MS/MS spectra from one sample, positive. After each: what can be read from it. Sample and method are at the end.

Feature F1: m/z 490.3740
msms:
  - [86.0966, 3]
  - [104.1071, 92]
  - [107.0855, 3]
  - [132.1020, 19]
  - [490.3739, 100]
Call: Peaks explained: 132.1020 C6H14NO2+, 104.1071 C5H14NO+. Tentatively LDGCC 16:0, CCCCCCCCCCCCCCCC(=O)OCC(O)COC(OCC[N+](C)(C)C)C(=O)[O-] or a related isomer (C26H51NO7, [M+H]+). Retention time: 10.0 min.
Structure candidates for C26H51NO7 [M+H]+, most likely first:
0.70 LDGCC 16:0, CCCCCCCCCCCCCCCC(=O)OCC(O)COC(OCC[N+](C)(C)C)C(=O)[O-]
0.30 something else

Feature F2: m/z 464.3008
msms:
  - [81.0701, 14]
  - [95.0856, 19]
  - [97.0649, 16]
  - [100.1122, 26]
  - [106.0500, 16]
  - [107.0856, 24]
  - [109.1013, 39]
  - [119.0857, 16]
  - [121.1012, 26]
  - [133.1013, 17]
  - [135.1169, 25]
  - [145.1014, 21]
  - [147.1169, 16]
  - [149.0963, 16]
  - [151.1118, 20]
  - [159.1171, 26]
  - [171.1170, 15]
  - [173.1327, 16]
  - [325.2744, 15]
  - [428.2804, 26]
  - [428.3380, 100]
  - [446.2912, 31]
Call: Mass differences fit H2O to 446.2912, 2 H2O to 428.2804. Best ion formula, uncertain: C26H42NO6+. Retention time: 10.0 min.

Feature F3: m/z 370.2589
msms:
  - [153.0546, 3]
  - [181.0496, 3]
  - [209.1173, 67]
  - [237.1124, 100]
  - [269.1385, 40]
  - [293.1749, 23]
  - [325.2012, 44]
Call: Mass differences fit C2H7N to 325.2012. Best ion formula, uncertain: C20H36NO5+. Retention time: 10.0 min.

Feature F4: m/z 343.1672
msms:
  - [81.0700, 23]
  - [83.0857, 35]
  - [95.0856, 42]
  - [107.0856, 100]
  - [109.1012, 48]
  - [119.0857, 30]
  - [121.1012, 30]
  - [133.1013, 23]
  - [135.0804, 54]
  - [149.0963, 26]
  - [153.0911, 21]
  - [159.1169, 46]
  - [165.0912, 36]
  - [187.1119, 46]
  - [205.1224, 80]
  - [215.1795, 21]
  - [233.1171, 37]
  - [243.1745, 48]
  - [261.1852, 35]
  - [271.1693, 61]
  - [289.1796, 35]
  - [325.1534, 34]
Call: Best ion formula, uncertain: C18H28ClO4+. Possibly formed in the source. Retention time: 10.0 min.

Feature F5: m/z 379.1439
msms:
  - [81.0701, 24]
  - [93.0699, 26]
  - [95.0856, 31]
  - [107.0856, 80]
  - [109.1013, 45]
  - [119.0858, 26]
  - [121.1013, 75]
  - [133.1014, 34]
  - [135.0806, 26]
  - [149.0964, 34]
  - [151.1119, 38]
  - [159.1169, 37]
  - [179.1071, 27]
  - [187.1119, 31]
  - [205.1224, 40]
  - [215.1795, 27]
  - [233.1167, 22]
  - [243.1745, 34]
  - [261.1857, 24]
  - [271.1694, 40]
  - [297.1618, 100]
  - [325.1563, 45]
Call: Best ion formula, uncertain: C18H29Cl2O4+. Retention time: 10.0 min.

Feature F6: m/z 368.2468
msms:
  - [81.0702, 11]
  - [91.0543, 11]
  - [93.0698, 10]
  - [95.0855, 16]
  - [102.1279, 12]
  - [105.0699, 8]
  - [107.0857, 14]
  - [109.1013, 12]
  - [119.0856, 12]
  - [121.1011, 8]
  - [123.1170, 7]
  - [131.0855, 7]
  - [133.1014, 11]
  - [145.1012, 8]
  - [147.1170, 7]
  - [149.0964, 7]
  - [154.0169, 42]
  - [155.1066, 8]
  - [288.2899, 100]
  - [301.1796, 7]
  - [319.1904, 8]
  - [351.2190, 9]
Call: Mass differences fit SO3 to 288.2899. Peaks explained: 288.2899 C17H38NO2+, 154.0169 C3H8NO4S+, 95.0855 C7H11+. Ion C17H38NO5S+, likely [M+H]+ of C17H37NO5S; structure open. Retention time: 10.1 min.

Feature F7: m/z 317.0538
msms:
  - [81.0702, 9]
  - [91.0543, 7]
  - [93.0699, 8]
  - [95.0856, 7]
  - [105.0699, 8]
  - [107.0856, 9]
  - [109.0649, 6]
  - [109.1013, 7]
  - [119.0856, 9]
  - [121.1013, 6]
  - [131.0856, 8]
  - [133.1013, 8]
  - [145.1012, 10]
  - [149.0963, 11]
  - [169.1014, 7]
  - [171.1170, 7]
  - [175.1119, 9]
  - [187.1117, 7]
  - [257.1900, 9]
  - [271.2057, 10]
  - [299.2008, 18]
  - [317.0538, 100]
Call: By mass alone: 109.1013 C8H13+, 109.0649 C7H9O+, 107.0856 C8H11+, 105.0699 C8H9+, 95.0856 C7H11+, 93.0699 C7H9+, 91.0543 C7H7+, 81.0702 C6H9+. Retention time: 10.1 min.

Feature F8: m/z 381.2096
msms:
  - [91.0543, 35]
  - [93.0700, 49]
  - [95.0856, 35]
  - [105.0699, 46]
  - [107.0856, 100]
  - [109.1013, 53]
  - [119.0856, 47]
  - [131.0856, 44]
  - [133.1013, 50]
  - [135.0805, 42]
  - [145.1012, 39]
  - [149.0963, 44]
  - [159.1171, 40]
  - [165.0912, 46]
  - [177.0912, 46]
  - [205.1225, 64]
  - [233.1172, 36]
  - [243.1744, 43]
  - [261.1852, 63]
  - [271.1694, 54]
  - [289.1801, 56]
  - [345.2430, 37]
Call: Best ion formula, uncertain: C21H33O4S+. Retention time: 10.1 min.

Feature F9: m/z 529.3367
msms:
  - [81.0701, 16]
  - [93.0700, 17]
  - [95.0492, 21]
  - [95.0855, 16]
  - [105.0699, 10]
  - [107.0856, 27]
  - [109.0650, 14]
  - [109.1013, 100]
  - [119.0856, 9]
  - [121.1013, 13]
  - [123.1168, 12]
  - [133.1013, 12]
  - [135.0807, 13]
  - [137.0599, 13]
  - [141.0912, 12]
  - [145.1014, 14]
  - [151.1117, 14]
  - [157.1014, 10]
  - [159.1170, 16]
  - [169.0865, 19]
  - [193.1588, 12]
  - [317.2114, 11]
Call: Best ion formula, uncertain: C28H49O9+. Another ion of the same compound would help confirm this. Retention time: 10.1 min.

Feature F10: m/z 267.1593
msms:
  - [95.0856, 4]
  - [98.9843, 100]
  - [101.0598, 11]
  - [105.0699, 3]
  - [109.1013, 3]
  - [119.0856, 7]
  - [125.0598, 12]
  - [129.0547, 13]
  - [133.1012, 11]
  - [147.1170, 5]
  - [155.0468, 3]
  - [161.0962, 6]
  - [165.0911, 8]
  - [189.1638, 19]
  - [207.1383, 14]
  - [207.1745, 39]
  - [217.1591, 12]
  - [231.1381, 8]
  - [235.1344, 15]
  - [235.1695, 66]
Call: Mass differences fit C2H4O2 to 207.1383. Fragment formulas: 207.1383 C13H19O2+, 189.1638 C14H21+, 129.0547 C6H9O3+. Ion C15H23O4+, likely [M+H]+ of C15H22O4; structure open. Retention time: 10.1 min.

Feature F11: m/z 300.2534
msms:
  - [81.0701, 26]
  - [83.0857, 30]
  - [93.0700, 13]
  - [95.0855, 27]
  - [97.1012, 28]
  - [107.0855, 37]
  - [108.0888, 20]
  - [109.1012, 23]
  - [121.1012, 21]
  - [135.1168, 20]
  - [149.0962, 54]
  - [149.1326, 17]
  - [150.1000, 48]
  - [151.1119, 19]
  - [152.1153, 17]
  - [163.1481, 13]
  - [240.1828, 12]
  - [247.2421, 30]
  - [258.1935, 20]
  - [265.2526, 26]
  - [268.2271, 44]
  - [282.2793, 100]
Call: Mass differences fit CH4O to 268.2271. Assigned ions: 268.2271 C16H30NO2+, 149.0962 C10H13O+, 107.0855 C8H11+. Ion formula C17H34NO3+; adduct and structure open. Retention time: 10.1 min.

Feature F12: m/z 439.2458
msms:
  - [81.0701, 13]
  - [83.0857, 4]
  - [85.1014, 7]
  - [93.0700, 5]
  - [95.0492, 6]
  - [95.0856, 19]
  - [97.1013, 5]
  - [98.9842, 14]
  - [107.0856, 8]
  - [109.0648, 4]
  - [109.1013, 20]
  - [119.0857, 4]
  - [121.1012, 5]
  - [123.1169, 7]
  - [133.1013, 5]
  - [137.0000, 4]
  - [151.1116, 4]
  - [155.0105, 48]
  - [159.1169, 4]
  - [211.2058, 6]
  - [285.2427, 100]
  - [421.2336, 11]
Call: Assigned ions: 285.2427 C17H33O3+, 155.0105 C3H8O5P+, 109.1013 C8H13+, 95.0856 C7H11+. Likely the lipid LPG 14:0 (C20H41O9P, [M+H-H2O]+). Retention time: 10.2 min.

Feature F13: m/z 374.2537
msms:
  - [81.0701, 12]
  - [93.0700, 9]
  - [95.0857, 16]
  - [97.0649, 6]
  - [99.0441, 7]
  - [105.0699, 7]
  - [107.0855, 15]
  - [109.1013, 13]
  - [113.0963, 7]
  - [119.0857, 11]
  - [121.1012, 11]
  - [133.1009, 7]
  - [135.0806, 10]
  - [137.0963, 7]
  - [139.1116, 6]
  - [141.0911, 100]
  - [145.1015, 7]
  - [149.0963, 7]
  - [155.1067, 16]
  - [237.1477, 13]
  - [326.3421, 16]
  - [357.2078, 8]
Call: Fragments: 155.1067 C9H15O2+, 141.0911 C8H13O2+, 109.1013 C8H13+, 107.0855 C8H11+, 95.0857 C7H11+, 81.0701 C6H9+. Best ion formula, uncertain: C19H36NO6+. Retention time: 10.2 min.

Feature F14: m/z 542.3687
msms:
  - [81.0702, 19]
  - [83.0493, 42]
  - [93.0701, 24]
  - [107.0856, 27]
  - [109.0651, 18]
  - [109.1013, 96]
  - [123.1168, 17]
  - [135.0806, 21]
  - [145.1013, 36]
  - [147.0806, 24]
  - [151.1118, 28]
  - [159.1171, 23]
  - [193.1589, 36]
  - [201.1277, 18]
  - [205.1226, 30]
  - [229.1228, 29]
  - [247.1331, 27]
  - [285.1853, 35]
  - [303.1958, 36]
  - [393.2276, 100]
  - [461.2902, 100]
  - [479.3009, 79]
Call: Ion C29H52NO8+, likely [M+NH4]+ of C29H48O8; structure open. Retention time: 10.2 min.

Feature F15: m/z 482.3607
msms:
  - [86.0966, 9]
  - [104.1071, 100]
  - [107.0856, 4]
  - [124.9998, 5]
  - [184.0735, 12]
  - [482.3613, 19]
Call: Likely the lipid LPC O-16:0 (C24H52NO6P, [M+H]+). Retention time: 10.2 min.

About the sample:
Source given for the study: Ocean Environmental Samples
Instrument: Q Exactive
Sample metadata: method: Q Exactive
Project: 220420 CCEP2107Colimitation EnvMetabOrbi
